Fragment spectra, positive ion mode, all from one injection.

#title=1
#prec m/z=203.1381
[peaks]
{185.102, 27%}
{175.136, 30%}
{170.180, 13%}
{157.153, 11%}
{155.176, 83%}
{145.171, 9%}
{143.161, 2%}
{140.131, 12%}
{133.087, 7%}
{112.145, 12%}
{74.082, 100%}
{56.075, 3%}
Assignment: Fragments with one fitting formula: 133.087 C6H13O3+. Elutes at 6.7 min.

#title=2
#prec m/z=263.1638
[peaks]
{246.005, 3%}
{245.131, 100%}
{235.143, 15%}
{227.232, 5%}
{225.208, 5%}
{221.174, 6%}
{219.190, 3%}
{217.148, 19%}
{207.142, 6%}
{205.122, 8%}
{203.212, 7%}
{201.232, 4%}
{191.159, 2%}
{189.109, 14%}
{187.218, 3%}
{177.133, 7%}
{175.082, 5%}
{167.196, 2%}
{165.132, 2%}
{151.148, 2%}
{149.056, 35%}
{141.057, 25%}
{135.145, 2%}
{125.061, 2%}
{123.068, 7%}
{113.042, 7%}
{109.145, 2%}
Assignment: The ion is C16H23O3+. This scan alone may not settle the call. Much of the strong signal is not assigned to this ion. Elutes at 6.7 min.

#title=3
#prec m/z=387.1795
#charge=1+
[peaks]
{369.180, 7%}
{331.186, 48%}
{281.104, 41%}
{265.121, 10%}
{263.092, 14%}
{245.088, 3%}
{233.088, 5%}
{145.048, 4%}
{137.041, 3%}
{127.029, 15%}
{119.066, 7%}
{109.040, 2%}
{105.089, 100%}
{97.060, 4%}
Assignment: Tentative composition C22H27O6+. This scan alone may not settle the call. Much of the strong signal is not assigned to this ion. Elutes at 6.8 min.

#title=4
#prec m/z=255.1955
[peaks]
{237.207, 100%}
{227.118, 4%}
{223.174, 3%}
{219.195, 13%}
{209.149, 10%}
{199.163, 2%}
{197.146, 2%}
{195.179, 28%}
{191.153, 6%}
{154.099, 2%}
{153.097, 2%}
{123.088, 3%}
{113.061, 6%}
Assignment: Ion C15H27O3+, likely [M+H]+ of C15H26O3; structure open. Much of the strong signal is not assigned to this ion. Elutes at 7.0 min.

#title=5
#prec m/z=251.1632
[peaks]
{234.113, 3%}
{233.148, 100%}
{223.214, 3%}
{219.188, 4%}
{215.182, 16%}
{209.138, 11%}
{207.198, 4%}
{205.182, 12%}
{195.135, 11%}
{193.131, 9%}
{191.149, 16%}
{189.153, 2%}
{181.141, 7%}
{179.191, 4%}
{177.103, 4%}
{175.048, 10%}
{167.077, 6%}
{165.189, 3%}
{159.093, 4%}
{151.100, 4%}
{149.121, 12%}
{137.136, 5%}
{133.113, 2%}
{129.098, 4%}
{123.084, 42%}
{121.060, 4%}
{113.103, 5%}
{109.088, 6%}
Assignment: The ion is C15H23O3+. This scan alone may not settle the call. Much of the strong signal is not assigned to this ion. Elutes at 7.0 min.

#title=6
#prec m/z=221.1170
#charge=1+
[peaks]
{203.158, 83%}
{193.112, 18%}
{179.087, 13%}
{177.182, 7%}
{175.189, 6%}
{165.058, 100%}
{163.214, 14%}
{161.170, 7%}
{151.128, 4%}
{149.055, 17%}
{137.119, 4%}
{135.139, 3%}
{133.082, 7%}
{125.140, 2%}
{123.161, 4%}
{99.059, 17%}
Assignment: The ion is C13H17O3+. This scan alone may not settle the call. Much of the strong signal is not assigned to this ion. Elutes at 7.1 min.

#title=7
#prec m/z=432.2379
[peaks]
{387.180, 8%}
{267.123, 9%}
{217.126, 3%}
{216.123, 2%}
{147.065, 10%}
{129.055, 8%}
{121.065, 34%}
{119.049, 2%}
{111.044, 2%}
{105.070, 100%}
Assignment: Tentative composition C24H34NO6+. Elutes at 7.1 min.
Peaks: m/z 387.180 C22H27O6+ (C2H7N lost); m/z 267.123 C14H19O5+ (C10H15NO lost); m/z 147.065 C6H11O4+; m/z 129.055 C6H9O3+; m/z 121.065 C8H9O+; m/z 105.070 C8H9+

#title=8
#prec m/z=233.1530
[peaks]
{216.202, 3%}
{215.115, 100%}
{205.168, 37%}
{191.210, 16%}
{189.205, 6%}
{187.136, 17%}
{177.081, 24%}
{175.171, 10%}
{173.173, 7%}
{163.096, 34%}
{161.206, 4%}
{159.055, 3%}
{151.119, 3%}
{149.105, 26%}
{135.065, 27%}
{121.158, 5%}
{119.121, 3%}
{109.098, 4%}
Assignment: Tentative composition C15H21O2+. This ion alone may not settle the call. Much of the strong signal is not assigned to this ion. Elutes at 7.2 min.

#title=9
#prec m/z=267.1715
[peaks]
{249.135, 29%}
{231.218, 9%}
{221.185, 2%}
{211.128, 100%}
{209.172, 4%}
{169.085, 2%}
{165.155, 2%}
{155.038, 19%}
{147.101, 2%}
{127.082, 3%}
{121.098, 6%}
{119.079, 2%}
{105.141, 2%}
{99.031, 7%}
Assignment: The ion is C12H28O4P+. This scan alone may not settle the call. Much of the strong signal is not assigned to this ion. Elutes at 7.3 min.

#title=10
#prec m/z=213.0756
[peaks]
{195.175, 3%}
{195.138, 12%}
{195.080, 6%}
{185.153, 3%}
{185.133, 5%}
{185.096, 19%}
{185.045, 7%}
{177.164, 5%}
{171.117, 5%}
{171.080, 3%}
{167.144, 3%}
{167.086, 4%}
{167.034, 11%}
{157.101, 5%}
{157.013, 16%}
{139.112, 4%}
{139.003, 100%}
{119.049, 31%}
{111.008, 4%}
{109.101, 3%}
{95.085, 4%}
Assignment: Tentative formulas, best first: C10H13O5+ (score 0.63, explains 52%). Top candidate: [M+H]+ of C10H12O5. Under C10H13O5+: fragments: 185.045 C8H9O5+, 167.034 C8H7O4+, 157.013 C6H5O5+, 119.049 C8H7O+, 111.008 C5H3O3+. Mass differences fit C2H6O to 167.034, C4H8 to 157.013. Elutes at 7.3 min.

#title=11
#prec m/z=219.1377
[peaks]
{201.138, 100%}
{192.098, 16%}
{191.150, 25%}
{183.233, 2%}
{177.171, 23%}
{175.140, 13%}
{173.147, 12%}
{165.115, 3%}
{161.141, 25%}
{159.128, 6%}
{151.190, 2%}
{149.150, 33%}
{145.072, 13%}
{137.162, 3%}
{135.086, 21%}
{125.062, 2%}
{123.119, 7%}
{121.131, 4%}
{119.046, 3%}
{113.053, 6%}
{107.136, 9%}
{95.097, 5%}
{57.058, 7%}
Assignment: The ion is C14H19O2+. This scan alone may not settle the call. Much of the strong signal is not assigned to this ion. Elutes at 7.4 min.

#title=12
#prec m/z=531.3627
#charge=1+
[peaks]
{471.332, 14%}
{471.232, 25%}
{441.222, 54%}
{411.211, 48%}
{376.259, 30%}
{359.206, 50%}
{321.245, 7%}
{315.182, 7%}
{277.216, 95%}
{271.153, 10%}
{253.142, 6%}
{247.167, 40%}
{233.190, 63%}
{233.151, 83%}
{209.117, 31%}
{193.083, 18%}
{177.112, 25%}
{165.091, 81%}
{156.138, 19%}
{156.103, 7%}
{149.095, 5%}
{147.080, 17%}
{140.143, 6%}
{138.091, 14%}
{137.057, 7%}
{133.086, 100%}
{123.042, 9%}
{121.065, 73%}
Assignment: Tentative composition C27H51N2O8+. Elutes at 7.4 min.
Structure candidates for C27H47NO8 [M+NH4]+, most likely first: CC(C)(C)CC(C)(C)c1ccc(OCCOCCOCCOCCOCCOCCOC(N)=O)cc1 (in silico): 20%; none of these: 80%
Peaks: m/z 471.332 C26H47O7+ (CH4N2O lost); m/z 359.206 C18H31O7+ (C9H20N2O lost); m/z 315.182 C16H27O6+; m/z 277.216 C18H29O2+; m/z 271.153 C14H23O5+; m/z 253.142 C14H21O4+; m/z 233.190 C16H25O+; m/z 209.117 C12H17O3+; m/z 165.091 C10H13O2+; m/z 156.138 C9H18NO+; m/z 149.095 C10H13O+; m/z 147.080 C10H11O+; m/z 140.143 C9H18N+; m/z 138.091 C8H12NO+; m/z 121.065 C8H9O+

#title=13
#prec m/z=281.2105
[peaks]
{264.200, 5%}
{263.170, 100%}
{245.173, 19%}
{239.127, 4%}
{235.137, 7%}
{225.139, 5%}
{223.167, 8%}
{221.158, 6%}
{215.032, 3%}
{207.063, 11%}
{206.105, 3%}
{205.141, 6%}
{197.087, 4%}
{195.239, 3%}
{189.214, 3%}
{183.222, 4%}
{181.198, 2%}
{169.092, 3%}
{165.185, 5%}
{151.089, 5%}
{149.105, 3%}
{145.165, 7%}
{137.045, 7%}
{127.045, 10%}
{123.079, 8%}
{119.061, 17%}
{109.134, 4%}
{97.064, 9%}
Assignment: The ion is C17H29O3+. This scan alone may not settle the call. Much of the strong signal is not assigned to this ion. Elutes at 7.5 min.

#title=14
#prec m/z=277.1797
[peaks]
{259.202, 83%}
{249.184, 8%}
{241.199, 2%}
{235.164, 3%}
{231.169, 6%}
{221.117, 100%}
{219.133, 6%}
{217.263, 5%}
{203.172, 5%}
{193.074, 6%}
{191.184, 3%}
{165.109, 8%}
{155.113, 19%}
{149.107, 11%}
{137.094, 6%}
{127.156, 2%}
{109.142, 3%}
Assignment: Tentative composition C17H25O3+. Much of the strong signal is not assigned to this ion. Elutes at 7.7 min.

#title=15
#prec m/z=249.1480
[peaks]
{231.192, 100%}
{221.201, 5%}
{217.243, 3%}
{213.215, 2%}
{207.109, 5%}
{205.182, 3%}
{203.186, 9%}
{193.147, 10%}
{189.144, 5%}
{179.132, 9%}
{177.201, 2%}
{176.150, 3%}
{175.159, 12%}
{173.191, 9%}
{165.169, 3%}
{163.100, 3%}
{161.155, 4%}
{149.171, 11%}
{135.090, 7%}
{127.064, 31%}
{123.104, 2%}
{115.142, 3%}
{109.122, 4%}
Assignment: The ion is C15H21O3+. This scan alone may not settle the call. Much of the strong signal is not assigned to this ion. Elutes at 7.8 min.

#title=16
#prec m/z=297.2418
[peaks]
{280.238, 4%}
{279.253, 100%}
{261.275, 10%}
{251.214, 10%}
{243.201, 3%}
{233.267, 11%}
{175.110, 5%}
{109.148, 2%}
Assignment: The ion is C18H33O3+. This scan alone may not settle the call. Much of the strong signal is not assigned to this ion. Elutes at 8.1 min.

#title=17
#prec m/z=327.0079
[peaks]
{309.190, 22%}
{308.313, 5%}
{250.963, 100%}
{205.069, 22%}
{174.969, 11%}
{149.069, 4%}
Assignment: The ion is C9H19Cl3O4P+. This scan alone may not settle the call. Elutes at 8.1 min.

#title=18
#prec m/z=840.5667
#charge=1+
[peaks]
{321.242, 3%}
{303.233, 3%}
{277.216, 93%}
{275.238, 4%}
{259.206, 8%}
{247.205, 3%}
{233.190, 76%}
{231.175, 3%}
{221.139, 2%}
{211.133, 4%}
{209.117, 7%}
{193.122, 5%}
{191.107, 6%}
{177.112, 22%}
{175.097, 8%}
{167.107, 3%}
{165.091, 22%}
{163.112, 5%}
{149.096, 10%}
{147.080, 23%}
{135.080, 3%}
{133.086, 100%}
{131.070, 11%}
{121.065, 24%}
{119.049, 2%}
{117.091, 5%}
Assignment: Ion C42H82NO15+, likely [M+NH4]+ of C42H78O15; structure open. Elutes at 8.1 min.
Structure candidates for C42H78O15 [M+NH4]+, most likely first: Triton X-100.14, CC(C)(C)CC(C)(C)c1ccc(OCCOCCOCCOCCOCCOCCOCCOCCOCCOCCOCCOCCOCCOCCO)cc1: 45%; CCCCCCCCc1ccc(OCCOCCOCCOCCOCCOCCOCCOCCOCCOCCOCCOCCOCCOCCO)cc1: 15%; none of these: 40%
Peaks: m/z 277.216 C18H29O2+; m/z 275.238 C19H31O+; m/z 259.206 C18H27O+; m/z 233.190 C16H25O+; m/z 209.117 C12H17O3+; m/z 193.122 C12H17O2+; m/z 191.107 C12H15O2+; m/z 177.112 C8H17O4+; m/z 175.097 C8H15O4+; m/z 165.091 C10H13O2+; m/z 163.112 C11H15O+; m/z 149.096 C10H13O+; m/z 147.080 C10H11O+; m/z 133.086 C6H13O3+; m/z 131.070 C6H11O3+; m/z 121.065 C8H9O+; m/z 117.091 C6H13O2+

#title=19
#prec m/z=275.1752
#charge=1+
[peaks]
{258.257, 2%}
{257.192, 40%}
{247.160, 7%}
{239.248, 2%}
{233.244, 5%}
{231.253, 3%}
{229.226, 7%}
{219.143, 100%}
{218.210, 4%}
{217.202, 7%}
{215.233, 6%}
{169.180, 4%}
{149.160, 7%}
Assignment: Tentative composition C16H23N2O2+. This ion alone may not settle the call. Much of the strong signal is not assigned to this ion. Elutes at 8.2 min.

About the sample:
Organism or sample type: Homo sapiens
Instrument: LTQ Orbitrap Velos
Run details: material: primary human microvascular endothelial cells; extract: MPLEx chloroform phase (lipids); method: lipidomics, positive mode, HSS T3 column, LTQ Orbitrap Velos; time: 24 h; treatment: icMERS-CoV infection
Data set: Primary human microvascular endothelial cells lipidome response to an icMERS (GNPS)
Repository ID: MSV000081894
